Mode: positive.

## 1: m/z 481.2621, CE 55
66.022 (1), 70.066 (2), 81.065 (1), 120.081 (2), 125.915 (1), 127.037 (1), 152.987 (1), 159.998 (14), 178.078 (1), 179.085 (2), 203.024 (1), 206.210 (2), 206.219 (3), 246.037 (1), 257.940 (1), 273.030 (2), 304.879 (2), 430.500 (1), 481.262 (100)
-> Low-mass fragments fit 120.081 C8H10N+, 70.066 C4H8N+. Possible markers: 120.081 (phenylalanine immonium). tR 1.1 min.

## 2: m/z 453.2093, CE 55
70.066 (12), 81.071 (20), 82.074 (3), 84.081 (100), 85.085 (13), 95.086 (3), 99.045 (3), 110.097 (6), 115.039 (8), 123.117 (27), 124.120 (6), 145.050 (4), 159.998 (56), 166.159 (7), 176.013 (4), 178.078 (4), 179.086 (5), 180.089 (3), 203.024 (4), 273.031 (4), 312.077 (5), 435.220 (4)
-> Low-mass fragments fit 166.159 C11H20N+, 123.117 C9H15+, 115.039 C5H7O3+, 110.097 C7H12N+, 84.081 C5H10N+, 81.071 C6H9+, 70.066 C4H8N+. Possible markers: 84.081 (lysine or pipecolate immonium). tR 1.2 min.

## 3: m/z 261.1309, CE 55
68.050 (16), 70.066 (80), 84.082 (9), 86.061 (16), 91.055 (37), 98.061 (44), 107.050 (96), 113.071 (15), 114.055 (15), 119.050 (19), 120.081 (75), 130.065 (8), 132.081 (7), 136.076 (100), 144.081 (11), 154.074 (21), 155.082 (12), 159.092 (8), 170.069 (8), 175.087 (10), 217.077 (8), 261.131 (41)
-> Low-mass fragments fit 155.082 C7H11N2O2+, 132.081 C9H10N+, 120.081 C8H10N+, 114.055 C5H8NO2+, 113.071 C5H9N2O+, 107.050 C7H7O+, 98.061 C5H8NO+, 91.055 C7H7+, 86.061 C4H8NO+. Possible markers: 120.081 (phenylalanine immonium), 91.055 (benzyl or tropylium). Candidate ion formulas, none certain: C8H17N6O4+ (70% of fragment height). The spectrum may be mixed. tR 1.2 min.

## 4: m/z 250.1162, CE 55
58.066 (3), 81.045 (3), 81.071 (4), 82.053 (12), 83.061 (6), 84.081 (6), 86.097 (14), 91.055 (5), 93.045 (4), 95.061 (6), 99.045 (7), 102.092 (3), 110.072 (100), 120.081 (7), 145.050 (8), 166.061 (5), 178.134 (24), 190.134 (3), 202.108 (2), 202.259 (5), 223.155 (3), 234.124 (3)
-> Low-mass fragments fit 120.081 C8H10N+, 110.072 C5H8N3+, 99.045 C5H7O2+, 95.061 C5H7N2+, 91.055 C7H7+, 86.097 C5H12N+, 84.081 C5H10N+, 83.061 C4H7N2+. Possible markers: 110.072 (histidine immonium). Candidate ion formulas, none certain: C10H17N3NaO3+ (70% of fragment height). tR 1.2 min.

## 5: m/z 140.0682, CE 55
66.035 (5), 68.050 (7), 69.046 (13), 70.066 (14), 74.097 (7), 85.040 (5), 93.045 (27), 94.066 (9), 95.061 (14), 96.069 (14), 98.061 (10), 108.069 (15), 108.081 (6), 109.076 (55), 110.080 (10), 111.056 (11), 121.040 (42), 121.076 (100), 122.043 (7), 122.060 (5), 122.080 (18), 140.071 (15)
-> Ion formula probably C7H10NO2+. Much of the strong signal is not assigned to this ion. tR 1.2 min.

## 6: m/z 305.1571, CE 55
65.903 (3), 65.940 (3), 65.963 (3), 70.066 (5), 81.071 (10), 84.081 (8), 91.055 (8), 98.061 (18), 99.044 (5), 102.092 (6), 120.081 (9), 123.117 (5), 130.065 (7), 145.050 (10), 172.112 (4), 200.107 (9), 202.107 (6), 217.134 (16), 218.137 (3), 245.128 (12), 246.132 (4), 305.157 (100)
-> Low-mass fragments fit 123.117 C9H15+, 120.081 C8H10N+, 102.092 C5H12NO+, 99.044 C5H7O2+, 98.061 C5H8NO+, 91.055 C7H7+, 84.081 C5H10N+, 81.071 C6H9+, 70.066 C4H8N+. Possible markers: 120.081 (phenylalanine immonium), 91.055 (benzyl or tropylium), 84.081 (lysine or pipecolate immonium). tR 1.2 min.

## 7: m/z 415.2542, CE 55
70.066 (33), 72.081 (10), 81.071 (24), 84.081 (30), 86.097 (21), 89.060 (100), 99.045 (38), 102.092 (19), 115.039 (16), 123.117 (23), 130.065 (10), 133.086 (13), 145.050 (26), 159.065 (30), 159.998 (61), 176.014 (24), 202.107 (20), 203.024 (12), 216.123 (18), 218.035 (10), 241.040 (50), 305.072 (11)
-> Low-mass fragments fit 133.086 C6H13O3+, 123.117 C9H15+, 115.039 C5H7O3+, 102.092 C5H12NO+, 99.045 C5H7O2+, 89.060 C4H9O2+, 86.097 C5H12N+, 84.081 C5H10N+, 81.071 C6H9+, 72.081 C4H10N+, 70.066 C4H8N+. Possible markers: 89.060 (polyethylene glycol unit), 86.097 (leucine or isoleucine immonium), 84.081 (lysine or pipecolate immonium). tR 1.2 min.

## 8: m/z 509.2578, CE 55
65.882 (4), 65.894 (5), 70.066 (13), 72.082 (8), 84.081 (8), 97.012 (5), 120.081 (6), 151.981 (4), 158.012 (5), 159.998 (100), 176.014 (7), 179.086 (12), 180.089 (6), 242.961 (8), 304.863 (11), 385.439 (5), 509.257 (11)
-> Low-mass fragments fit 120.081 C8H10N+, 84.081 C5H10N+, 72.082 C4H10N+, 70.066 C4H8N+. The spectrum may be mixed. tR 1.2 min.

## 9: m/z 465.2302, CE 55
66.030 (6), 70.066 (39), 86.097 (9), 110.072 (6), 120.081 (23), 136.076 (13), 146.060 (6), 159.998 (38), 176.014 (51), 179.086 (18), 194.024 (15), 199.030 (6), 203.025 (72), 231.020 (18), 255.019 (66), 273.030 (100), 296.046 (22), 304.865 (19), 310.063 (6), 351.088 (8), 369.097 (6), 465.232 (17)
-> Low-mass fragments fit 146.060 C9H8NO+, 136.076 C8H10NO+, 120.081 C8H10N+, 110.072 C5H8N3+, 86.097 C5H12N+, 70.066 C4H8N+. Possible markers: 120.081 (phenylalanine immonium), 70.066 (proline immonium). tR 1.3 min.

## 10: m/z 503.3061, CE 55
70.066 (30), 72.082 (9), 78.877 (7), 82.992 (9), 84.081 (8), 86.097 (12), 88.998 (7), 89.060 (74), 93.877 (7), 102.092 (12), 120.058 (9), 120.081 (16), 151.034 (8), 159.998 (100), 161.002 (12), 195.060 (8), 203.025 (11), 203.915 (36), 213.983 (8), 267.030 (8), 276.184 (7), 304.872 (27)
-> Low-mass fragments fit 120.081 C8H10N+, 102.092 C5H12NO+, 89.060 C4H9O2+, 86.097 C5H12N+, 84.081 C5H10N+, 72.082 C4H10N+, 70.066 C4H8N+. Possible markers: 120.081 (phenylalanine immonium), 89.060 (polyethylene glycol unit), 70.066 (proline immonium). tR 1.3 min.

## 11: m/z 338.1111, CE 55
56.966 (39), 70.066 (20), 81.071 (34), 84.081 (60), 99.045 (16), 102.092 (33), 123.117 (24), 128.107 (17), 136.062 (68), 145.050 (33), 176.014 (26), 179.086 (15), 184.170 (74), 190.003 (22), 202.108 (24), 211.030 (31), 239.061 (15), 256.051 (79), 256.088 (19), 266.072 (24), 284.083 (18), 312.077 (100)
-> Low-mass fragments fit 136.062 C5H6N5+, 128.107 C7H14NO+, 123.117 C9H15+, 102.092 C5H12NO+, 99.045 C5H7O2+, 84.081 C5H10N+, 81.071 C6H9+. Possible markers: 136.062 (protonated adenine), 84.081 (lysine or pipecolate immonium). The spectrum may be mixed. tR 1.3 min.

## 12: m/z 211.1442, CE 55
70.066 (100, C4H8N+), 72.045 (5, C3H6NO+), 72.938 (9), 85.040 (12, C3H5N2O+), 86.061 (6, C4H8NO+), 86.097 (27, C5H12N+), 90.948 (11), 98.061 (22, C5H8NO+), 113.108 (16, C6H13N2+ (C5H6O2 lost)), 114.055 (11, C5H8NO2+ (C6H11N lost)), 114.092 (15, C6H12NO+ (C5H7NO lost)), 115.943 (11), 125.071 (11, C6H9N2O+ (C5H10O lost)), 133.954 (15), 138.128 (15, C9H16N+ (C2H3NO2 lost)), 141.102 (10, C7H13N2O+ (C4H6O lost)), 154.074 (12, C7H10N2O2+•), 156.970 (7), 183.149 (9, C10H19N2O+ (CO lost)), 187.964 (7), 205.975 (8), 211.144 (17, C11H19N2O2+ precursor)
-> Tentatively Cyclo(proline-leucine), CC(C)CC1NC(=O)C2CCCN2C1=O or a related isomer (C11H18N2O2, [M+H]+). (p = 0.63). tR 1.3 min.
Possible structures for C11H18N2O2 [M+H]+ (probability): Cyclo(proline-leucine), CC(C)CC1NC(=O)C2CCCN2C1=O: 0.63; other: 0.37

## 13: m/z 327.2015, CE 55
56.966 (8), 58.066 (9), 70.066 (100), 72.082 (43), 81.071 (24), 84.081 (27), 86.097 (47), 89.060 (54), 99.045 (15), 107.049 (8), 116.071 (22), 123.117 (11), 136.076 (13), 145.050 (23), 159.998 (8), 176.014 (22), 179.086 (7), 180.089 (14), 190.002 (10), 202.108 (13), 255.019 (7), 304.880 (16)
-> Low-mass fragments fit 136.076 C8H10NO+, 123.117 C9H15+, 116.071 C5H10NO2+, 107.049 C7H7O+, 99.045 C5H7O2+, 89.060 C4H9O2+, 86.097 C5H12N+, 84.081 C5H10N+, 81.071 C6H9+, 72.082 C4H10N+, 70.066 C4H8N+. Possible markers: 89.060 (polyethylene glycol unit), 86.097 (leucine or isoleucine immonium), 84.081 (lysine or pipecolate immonium). tR 1.3 min.

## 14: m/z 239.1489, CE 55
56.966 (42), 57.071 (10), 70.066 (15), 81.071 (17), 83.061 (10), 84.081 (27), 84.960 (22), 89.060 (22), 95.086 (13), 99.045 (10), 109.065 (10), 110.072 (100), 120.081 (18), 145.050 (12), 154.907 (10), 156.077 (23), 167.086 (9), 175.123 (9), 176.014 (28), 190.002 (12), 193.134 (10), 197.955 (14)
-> Low-mass fragments fit 120.081 C8H10N+, 110.072 C5H8N3+, 95.086 C7H11+, 89.060 C4H9O2+, 84.081 C5H10N+, 83.061 C4H7N2+, 81.071 C6H9+, 70.066 C4H8N+. Possible markers: 120.081 (phenylalanine immonium), 110.072 (histidine immonium), 89.060 (polyethylene glycol unit). tR 1.3 min.

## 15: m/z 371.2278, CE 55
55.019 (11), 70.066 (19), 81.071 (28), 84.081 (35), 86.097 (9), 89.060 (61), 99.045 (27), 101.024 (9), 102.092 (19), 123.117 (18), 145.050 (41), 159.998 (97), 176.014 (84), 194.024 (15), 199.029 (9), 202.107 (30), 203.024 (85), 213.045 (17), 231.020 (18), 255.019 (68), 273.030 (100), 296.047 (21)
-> Low-mass fragments fit 123.117 C9H15+, 102.092 C5H12NO+, 101.024 C4H5O3+, 99.045 C5H7O2+, 89.060 C4H9O2+, 86.097 C5H12N+, 84.081 C5H10N+, 81.071 C6H9+, 70.066 C4H8N+. Possible markers: 89.060 (polyethylene glycol unit), 84.081 (lysine or pipecolate immonium), 70.066 (proline immonium). tR 1.3 min.

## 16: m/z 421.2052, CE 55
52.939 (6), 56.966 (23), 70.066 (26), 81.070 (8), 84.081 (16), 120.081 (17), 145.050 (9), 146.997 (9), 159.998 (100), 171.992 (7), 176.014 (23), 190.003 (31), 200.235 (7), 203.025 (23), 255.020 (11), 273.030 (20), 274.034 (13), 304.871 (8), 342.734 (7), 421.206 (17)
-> Low-mass fragments fit 120.081 C8H10N+, 84.081 C5H10N+, 81.070 C6H9+, 70.066 C4H8N+. Possible markers: 120.081 (phenylalanine immonium), 84.081 (lysine or pipecolate immonium), 70.066 (proline immonium). The spectrum may be mixed. tR 1.3 min.

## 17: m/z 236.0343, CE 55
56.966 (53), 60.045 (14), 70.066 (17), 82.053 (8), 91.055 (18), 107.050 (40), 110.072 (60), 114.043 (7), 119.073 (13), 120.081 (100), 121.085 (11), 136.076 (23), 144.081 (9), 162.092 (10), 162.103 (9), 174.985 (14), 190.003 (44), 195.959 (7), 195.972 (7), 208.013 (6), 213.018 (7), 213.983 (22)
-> Low-mass fragments fit 110.072 C5H8N3+, 70.066 C4H8N+. Possible markers: 110.072 (histidine immonium), 70.066 (proline immonium). tR 1.4 min.

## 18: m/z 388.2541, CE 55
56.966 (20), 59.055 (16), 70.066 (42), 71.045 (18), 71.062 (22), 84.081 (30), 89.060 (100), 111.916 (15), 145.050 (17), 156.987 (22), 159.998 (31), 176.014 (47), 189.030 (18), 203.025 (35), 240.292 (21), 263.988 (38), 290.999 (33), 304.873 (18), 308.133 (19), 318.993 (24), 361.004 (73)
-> Low-mass fragments fit 145.050 C6H9O4+, 89.060 C4H9O2+, 84.081 C5H10N+. Possible markers: 89.060 (polyethylene glycol unit), 84.081 (lysine or pipecolate immonium). tR 1.4 min.

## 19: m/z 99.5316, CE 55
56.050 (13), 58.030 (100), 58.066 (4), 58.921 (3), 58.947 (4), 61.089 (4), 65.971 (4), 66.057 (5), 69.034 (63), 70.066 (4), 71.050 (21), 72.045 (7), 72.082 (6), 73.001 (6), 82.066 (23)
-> Unknown. The spectrum may be mixed. tR 1.4 min.

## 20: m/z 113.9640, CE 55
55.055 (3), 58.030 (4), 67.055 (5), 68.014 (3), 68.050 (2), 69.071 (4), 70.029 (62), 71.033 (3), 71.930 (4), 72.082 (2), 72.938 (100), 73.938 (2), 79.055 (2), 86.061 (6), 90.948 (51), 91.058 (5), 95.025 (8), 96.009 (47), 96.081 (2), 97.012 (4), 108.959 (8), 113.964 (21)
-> Probably not a sample metabolite as such: iron adduct ion, FeC2H4NO+. (p = 0.97). tR 1.5 min.

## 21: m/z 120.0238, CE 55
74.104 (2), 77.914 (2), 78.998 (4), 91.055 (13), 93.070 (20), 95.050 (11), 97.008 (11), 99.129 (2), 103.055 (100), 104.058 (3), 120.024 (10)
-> No annotation. tR 1.7 min.

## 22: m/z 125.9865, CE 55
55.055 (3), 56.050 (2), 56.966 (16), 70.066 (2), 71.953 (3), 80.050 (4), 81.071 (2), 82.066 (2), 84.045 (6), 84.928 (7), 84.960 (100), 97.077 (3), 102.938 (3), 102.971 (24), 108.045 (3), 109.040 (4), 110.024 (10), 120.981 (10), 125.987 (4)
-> Probably not a sample metabolite as such: calcium adduct ion, CaC3H4NO2+. (p = 0.65). tR 1.7 min.

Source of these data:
Species: Bacteroides fragilis
Mass spectrometer: Thermo Q-Exactive HF
Time: 24 h
Strain: ATCC 25285
Treatment: 13C-labelled inulin tracer
Method: Fmoc-derivatization-LC-HRMS
Material: microbial cells
Project: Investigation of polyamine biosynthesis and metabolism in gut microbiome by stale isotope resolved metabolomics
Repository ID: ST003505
